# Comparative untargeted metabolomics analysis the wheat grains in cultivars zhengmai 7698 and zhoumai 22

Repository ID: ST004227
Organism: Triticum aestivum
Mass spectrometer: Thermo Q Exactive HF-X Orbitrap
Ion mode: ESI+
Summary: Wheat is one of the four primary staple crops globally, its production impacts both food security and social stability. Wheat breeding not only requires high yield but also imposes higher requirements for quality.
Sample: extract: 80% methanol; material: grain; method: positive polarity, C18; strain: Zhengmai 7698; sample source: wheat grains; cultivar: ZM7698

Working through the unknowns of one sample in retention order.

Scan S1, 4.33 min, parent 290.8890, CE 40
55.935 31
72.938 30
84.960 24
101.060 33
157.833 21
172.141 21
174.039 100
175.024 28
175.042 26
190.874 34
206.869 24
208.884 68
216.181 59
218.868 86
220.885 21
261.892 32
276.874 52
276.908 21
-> Reads as inorganic or metal-containing ion. The spectrum may be mixed.

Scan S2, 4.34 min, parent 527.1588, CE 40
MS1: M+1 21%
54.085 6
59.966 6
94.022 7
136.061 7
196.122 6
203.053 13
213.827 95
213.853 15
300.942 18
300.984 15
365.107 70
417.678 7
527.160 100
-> Fragments: 365.107 C12H22NaO11+, 203.053 C6H12NaO6+. The ion is C18H32NaO16+.

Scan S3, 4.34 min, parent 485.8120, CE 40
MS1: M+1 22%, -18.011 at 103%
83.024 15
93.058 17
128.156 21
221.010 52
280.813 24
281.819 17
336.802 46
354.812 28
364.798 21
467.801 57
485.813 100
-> Reads as inorganic or metal-containing ion.
